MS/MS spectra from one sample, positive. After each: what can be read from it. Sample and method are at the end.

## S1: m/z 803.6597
803.659 (100, C45H92N2O7P+ (precursor)), 801.036 (1), 796.630 (1), 787.624 (1), 786.657 (1), 786.600 (22), 785.651 (3, C45H90N2O6P+), 465.346 (1, C23H50N2O5P+), 184.073 (33, C5H15NO4P+), 124.999 (1)
ID: C45H92N2O7P+; most likely C45H91N2O7P as [M+H]+. No structure assigned. Observed at 414 s.

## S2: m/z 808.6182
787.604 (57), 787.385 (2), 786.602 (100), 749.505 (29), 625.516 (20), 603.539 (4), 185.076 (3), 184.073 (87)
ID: Ion formula probably C45H88NNaO7P+. This ion alone may not settle the call. Observed at 423 s.

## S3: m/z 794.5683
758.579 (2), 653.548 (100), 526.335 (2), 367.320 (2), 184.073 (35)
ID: Ion formula C45H81NO8P+; adduct and structure open. Observed at 424 s.

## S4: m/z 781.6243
781.617 (100, C43H87N2NaO6P+ (precursor)), 762.602 (1), 759.630 (2), 722.543 (26, C40H78NNaO6P+), 598.550 (16), 492.343 (1), 390.297 (1), 184.074 (2), 146.980 (1)
ID: C43H87N2NaO6P+; most likely C43H87N2O6P as [M+Na]+. No structure assigned. Likely class: Sphingolipids. Observed at 429 s.

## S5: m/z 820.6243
820.618 (100, C48H87NO7P+ (precursor)), 762.598 (12, C46H83O6P+•), 184.072 (21, C5H15NO4P+)
ID: C48H87NO7P+; most likely C48H86NO7P as [M+H]+. No structure assigned. Likely class: Glycerophospholipids. Observed at 430 s.

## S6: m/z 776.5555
776.556 (100, C45H79NO7P+ (precursor)), 774.080 (1), 758.543 (2), 635.536 (13), 508.280 (3, C27H43NO6P+), 466.333 (1), 392.293 (21), 385.275 (47, C25H37O3+), 307.299 (2, C21H39O+), 294.316 (2), 184.074 (1)
ID: A weak lead: PE O-40:7, C45H78NO7P, [M+H]+. Observed at 434 s.

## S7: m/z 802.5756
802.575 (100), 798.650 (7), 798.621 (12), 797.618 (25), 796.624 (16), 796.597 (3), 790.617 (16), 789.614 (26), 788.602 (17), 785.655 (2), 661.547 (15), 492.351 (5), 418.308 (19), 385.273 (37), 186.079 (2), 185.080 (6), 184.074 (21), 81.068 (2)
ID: Ion formula C47H81NO7P+; adduct and structure open. Observed at 435 s.

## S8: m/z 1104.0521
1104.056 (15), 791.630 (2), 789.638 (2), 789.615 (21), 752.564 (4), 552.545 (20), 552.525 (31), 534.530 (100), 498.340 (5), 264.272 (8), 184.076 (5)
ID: Ion formula probably C70H139N2O6+. This scan alone may not settle the call. Much of the strong signal is not assigned to this ion. Observed at 435 s.

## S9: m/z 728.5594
728.558 (100, C41H79NO7P+ (precursor)), 710.544 (2, C41H77NO6P+), 587.539 (18, C39H71O3+), 579.538 (1), 466.329 (1), 462.302 (1), 460.283 (2, C23H43NO6P+), 392.292 (21), 390.277 (8), 365.305 (1), 339.289 (19, C21H39O3+), 337.274 (42, C21H37O3+), 307.300 (2, C21H39O+), 305.287 (1), 294.315 (1), 292.304 (1), 265.252 (1), 263.241 (1)
ID: A weak lead: PE O-36:3, C41H78NO7P, [M+H]+. Observed at 436 s.

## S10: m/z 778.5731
778.574 (100, C45H81NO7P+ (precursor)), 776.063 (1), 760.558 (2), 637.552 (17), 510.297 (2, C27H45NO6P+), 484.278 (2), 466.327 (1), 418.308 (10), 392.292 (13), 389.303 (1), 387.290 (32, C25H39O3+), 361.273 (16, C23H37O3+), 320.333 (1), 307.299 (1), 294.316 (1), 203.181 (1), 184.074 (1)
ID: A weak lead: PE O-40:6, C45H80NO7P, [M+H]+. Observed at 445 s.

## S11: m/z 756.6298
738.616 (100), 615.569 (36, C41H75O3+), 613.546 (5), 605.561 (4), 594.564 (5, C41H72NO+), 576.575 (47, C38H74NO2+), 558.563 (13, C38H72NO+), 546.547 (4), 394.292 (4), 393.296 (8), 392.284 (7), 365.298 (4), 364.294 (13), 363.293 (12, C26H37N+•), 338.271 (4), 264.268 (9, C18H34N+), 236.237 (17, C16H30N+), 184.074 (9)
ID: Ion formula C44H86NO8+; adduct and structure open. Likely class: Sphingolipids. Observed at 447 s.

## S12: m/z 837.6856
837.678 (100, C49H94N2O6P+ (precursor)), 834.982 (1), 819.660 (2), 778.540 (17), 777.542 (2), 654.548 (9), 653.551 (2), 653.531 (1), 652.545 (2, C39H75NO4P+), 632.558 (3), 185.073 (1), 184.073 (33, C5H15NO4P+), 146.982 (1)
ID: Likely the lipid SM 44:4;O2 (C49H93N2O6P, [M+H]+). Observed at 448 s.

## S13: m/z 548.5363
548.541 (100, C36H70NO2+ (precursor)), 531.430 (8), 531.404 (8), 530.524 (6), 468.402 (7), 282.291 (7), 282.283 (4), 264.268 (62, C18H34N+), 254.257 (1), 236.238 (11, C16H30N+), 211.205 (1), 121.111 (4), 82.069 (3)
ID: Ion formula C36H70NO2+; adduct and structure open. Likely class: Sphingolipids. This scan alone may not settle the call. Observed at 448 s.

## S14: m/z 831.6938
831.693 (100, C47H96N2O7P+ (precursor)), 829.067 (1), 828.996 (1), 813.689 (1), 773.649 (24, C44H90N2O6P+), 185.077 (1), 184.073 (31, C5H15NO4P+)
ID: C47H96N2O7P+; most likely C47H95N2O7P as [M+H]+. No structure assigned. This scan alone may not settle the call. Observed at 450 s.

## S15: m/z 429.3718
429.374 (63, C29H49O2+ (precursor)), 383.329 (10, C27H43O+), 205.123 (4), 175.109 (4), 165.091 (100, C10H13O2+), 137.094 (4)
ID: C29H49O2+; most likely C29H48O2 as [M+H]+. No structure assigned. Likely class: Prenol lipids. Observed at 452 s.
Structure candidates for C29H48O2 [M+H]+, most likely first: 0.19 Cc1c(C)c2c(c(C)c1O)CCC(C)(C=CCC(C)CCCC(C)CCCC(C)C)O2; 0.05 Cc1c(C)c2c(c(C)c1O)CCC(C)(CCCC(C)CCCC(C)CCC1CC1C)O2; 0.04 C=C(C)C(CCC(C)CCCC(C)C)CCC1(C)CCc2c(C)c(O)c(C)c(C)c2O1; 0.03 CCCCCCCCCCCCCC=CCC1(C)CCc2c(C)c(O)c(C)c(C)c2O1; 0.69 not listed

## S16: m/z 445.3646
445.364 (100, C29H49O3+ (precursor)), 417.373 (30, C28H49O2+), 207.136 (14), 187.147 (5, C14H19+), 137.058 (15)
ID: Ion formula probably C29H49O3+. This scan alone may not settle the call. Observed at 454 s.
Structure candidates for C29H48O3 [M+H]+, most likely first: 0.11 b-hydroxy-4b-methyl-5a-cholest-7-ene-4a-carboxylate, CC(C)CCCC(C)C1CCC2C3=CCC4C(C)(CCC(O)C4(C)C(=O)O)C3CCC21C; 0.07 CC(C)CCCC(C)C1CCC2C3CCC4C(C)(C)OC5CC(=O)OCC54C3CCC12C; 0.04 CC(C)CCCC(C)C1CCC2(C)C3C(=O)CC4C(C)C(O)CCC4(C)C34OC4CC12C; 0.78 not listed

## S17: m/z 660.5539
660.560 (49, C41H74NO5+ (precursor)), 643.561 (17), 643.525 (100, C41H71O5+), 642.558 (6), 625.518 (62, C41H69O4+), 625.441 (11), 389.296 (9), 363.306 (26), 363.283 (9), 361.281 (7), 339.287 (76), 337.275 (45, C21H37O3+), 289.279 (4), 263.243 (7), 189.163 (7, C14H21+), 163.150 (7), 161.135 (4), 149.138 (6)
ID: C41H74NO5+; most likely C41H70O5 as [M+NH4]+. No structure assigned. Likely class: Glycerolipids. This scan alone may not settle the call. Observed at 455 s.

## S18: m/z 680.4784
680.480 (8, C42H67NO4P+ (precursor)), 663.450 (100, C42H64O4P+), 607.388 (41, C38H56O4P+), 551.325 (30, C34H48O4P+), 495.263 (24, C30H40O4P+), 439.202 (5, C26H32O4P+), 383.139 (2)
ID: Likely Tris(2,4-di-tert-butylphenyl)phosphate, CC(C)(C)c1ccc(OP(=O)(Oc2ccc(C(C)(C)C)cc2C(C)(C)C)Oc2ccc(C(C)(C)C)cc2C(C)(C)C)c(C(C)(C)C)c1 or a close isomer (C42H63O4P, [M+NH4]+). Likely class: Organic phosphoric acids and derivatives. Observed at 459 s.
Structure candidates for C42H63O4P [M+NH4]+, most likely first: 0.39 Tris(2,4-di-tert-butylphenyl)phosphate, CC(C)(C)c1ccc(OP(=O)(Oc2ccc(C(C)(C)C)cc2C(C)(C)C)Oc2ccc(C(C)(C)C)cc2C(C)(C)C)c(C(C)(C)C)c1; 0.04 tris(3,5-ditert-butylphenyl) phosphate, CC(C)(C)c1cc(OP(=O)(Oc2cc(C(C)(C)C)cc(C(C)(C)C)c2)Oc2cc(C(C)(C)C)cc(C(C)(C)C)c2)cc(C(C)(C)C)c1; 0.57 not listed

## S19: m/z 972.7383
972.730 (90, C54H102NO13+ (precursor)), 954.723 (100, C54H100NO12+), 912.642 (9), 810.680 (2), 806.644 (1), 792.689 (3), 792.663 (4), 648.628 (17, C42H82NO3+), 630.615 (84, C42H80NO2+), 612.607 (12, C42H78NO+), 600.599 (2), 282.281 (3), 264.268 (13, C18H34N+), 252.264 (1)
ID: A weak lead: Hex2Cer 42:2;O2, C54H101NO13, [M+H]+. Observed at 461 s.

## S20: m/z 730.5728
730.572 (100, C41H81NO7P+ (precursor)), 712.561 (2, C41H79NO6P+), 589.555 (16, C39H73O3+), 571.545 (1), 466.328 (1), 462.297 (4, C23H45NO6P+), 392.291 (27, C20H43NO4P+), 367.322 (1), 339.289 (58, C21H39O3+), 308.291 (1), 307.299 (3, C21H39O+), 294.316 (2), 265.253 (1), 247.241 (1), 121.102 (1)
ID: A weak lead: PE O-36:2, C41H80NO7P, [M+H]+. Observed at 465 s.

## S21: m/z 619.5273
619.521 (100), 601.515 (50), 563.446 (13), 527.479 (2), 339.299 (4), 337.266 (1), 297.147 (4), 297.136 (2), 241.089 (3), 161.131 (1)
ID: Formula candidates: C34H71N2O7+ 0.34. Neutral losses: H2O to 601.515. Observed at 467 s.

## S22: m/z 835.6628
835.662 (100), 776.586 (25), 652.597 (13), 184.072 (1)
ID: Ion formula C47H93N2NaO6P+; adduct and structure open. Observed at 475 s.

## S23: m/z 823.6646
823.664 (100, C46H93N2NaO6P+ (precursor)), 821.002 (1), 764.591 (24, C43H84NNaO6P+), 640.598 (12)
ID: Ion formula C46H93N2NaO6P+; adduct and structure open. Likely class: Sphingolipids. Observed at 481 s.

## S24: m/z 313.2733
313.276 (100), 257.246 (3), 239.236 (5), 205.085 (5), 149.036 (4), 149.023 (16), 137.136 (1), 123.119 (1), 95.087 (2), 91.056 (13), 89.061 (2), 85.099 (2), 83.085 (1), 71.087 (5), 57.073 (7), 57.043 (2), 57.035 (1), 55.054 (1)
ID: Small ions: 83.085 C6H11+, 57.035 C3H5O+, 55.054 C4H7+. Observed at 482 s.

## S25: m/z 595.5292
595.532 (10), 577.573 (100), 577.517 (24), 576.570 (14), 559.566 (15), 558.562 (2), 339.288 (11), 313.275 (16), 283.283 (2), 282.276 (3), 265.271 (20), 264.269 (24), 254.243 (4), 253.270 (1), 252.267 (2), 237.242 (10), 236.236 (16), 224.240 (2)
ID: Ion formula probably C37H71O5+. Much of the strong signal is not assigned to this ion. Observed at 482 s.

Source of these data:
Source: Homo sapiens
Sample metadata: material: plasma; clinical group: metabolic syndrome; time: visit 1
Title: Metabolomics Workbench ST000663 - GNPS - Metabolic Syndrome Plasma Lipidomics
